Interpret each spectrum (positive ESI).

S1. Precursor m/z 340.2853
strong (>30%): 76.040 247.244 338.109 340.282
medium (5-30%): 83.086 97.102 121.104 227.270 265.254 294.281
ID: Ion formula C20H38NO3+; adduct and structure open. It comes off at 5.7 min.

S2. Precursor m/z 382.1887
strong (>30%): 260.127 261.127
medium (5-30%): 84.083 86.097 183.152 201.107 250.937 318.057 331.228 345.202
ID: Fragments with one fitting formula: 86.097 C5H12N+. It comes off at 3.0 min.

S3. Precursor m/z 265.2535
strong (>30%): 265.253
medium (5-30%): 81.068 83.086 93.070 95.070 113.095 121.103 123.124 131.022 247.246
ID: Ion formula C18H33O+; adduct and structure open. It comes off at 9.5 min.

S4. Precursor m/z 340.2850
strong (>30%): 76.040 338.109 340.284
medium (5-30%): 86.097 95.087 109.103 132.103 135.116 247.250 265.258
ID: Tentatively the lipid FA 18:1 amide of glycine (C20H37NO3, [M+H]+). It comes off at 6.9 min.
Assigned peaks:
76.040 = C2H6NO2+
86.097 = C5H12N+
95.087 = C7H11+
109.103 = C8H13+
132.103 = C6H14NO2+
340.284 = C20H38NO3+ (precursor)

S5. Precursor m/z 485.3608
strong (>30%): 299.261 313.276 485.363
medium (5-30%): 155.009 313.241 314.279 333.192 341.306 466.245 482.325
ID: Ion formula probably C31H49O4+. A better scan would help confirm this. It comes off at 7.3 min.

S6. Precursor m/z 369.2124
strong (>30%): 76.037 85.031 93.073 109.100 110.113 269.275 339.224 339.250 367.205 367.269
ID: No confident match or formula. It comes off at 7.2 min.

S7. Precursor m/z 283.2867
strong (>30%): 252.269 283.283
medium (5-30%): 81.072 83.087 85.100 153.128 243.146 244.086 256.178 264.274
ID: Fragments with one fitting formula: 83.087 C6H11+. It comes off at 5.6 min.

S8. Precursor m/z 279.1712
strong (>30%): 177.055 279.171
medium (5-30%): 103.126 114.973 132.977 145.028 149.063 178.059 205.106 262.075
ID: Ion C15H23N2O3+, likely [M+H]+ of C15H22N2O3; structure open. Class: Cinnamic acids and derivatives. It comes off at 2.2 min.
Assigned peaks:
177.055 = C10H9O3+ loss of C5H14N2
279.171 = C15H23N2O3+ (precursor)
Possible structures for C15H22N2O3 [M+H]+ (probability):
Feruloylcadaverine, COc1cc(C=CC(=O)NCCCCCN)ccc1O, p=35%
CNCCCCNC(=O)C=Cc1ccc(O)c(OC)c1 (in silico), p=6%
COc1ccc(C=CC(=O)NCCCCCN)cc1O (in silico), p=3%
other, p=56%

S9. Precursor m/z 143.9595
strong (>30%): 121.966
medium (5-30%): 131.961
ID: Reads as inorganic or metal-containing ion. It comes off at 9.8 min.

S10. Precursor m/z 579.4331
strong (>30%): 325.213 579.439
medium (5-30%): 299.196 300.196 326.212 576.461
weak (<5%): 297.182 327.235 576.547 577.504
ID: No confident match or formula. It comes off at 9.6 min.

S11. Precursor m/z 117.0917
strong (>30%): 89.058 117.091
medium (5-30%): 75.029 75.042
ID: Ion C6H13O2+, likely [M+H]+ of C6H12O2; structure open. It comes off at 3.3 min.

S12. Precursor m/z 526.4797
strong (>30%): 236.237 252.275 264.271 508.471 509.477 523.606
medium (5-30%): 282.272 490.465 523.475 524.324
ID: Precursor loses H2O to 508.471. It comes off at 8.9 min.

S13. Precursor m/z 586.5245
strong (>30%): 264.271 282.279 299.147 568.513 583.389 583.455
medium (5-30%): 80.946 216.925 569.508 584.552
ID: Ion formula probably C38H68NO3+. A better scan would help confirm this. Much of the strong signal is not assigned to this ion. It comes off at 9.3 min.

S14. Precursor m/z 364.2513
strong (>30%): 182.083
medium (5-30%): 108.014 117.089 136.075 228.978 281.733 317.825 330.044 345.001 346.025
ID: Ion formula probably C21H34NO4+. It comes off at 5.5 min.
Assigned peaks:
182.083 = C9H12NO3+ loss of C12H22O

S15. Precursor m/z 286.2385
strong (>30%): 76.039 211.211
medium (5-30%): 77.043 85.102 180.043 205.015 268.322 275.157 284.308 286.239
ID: [M+H]+ of C16H31NO3; probably Gly-C14:0, CCCCCCCCCCCCCC(=O)NCC(=O)O or a near isomer. Class: Carboxylic acids and derivatives. It comes off at 6.0 min.
Assigned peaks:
76.039 = C2H6NO2+
85.102 = C6H13+
286.239 = C16H32NO3+ (precursor)
Possible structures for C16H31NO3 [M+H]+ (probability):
Gly-C14:0, CCCCCCCCCCCCCC(=O)NCC(=O)O, p=36%
other, p=64%

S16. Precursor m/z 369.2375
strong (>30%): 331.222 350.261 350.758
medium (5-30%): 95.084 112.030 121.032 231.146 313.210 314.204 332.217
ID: No annotation. It comes off at 7.0 min.

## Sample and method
Species: Homo sapiens
Mass spectrometer: impact
Material: feces
Extract: ethanol-water (9:1)
Clinical group: healthy
Method: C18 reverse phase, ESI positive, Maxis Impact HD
Time: day 2
Title: Malawi Legume Study
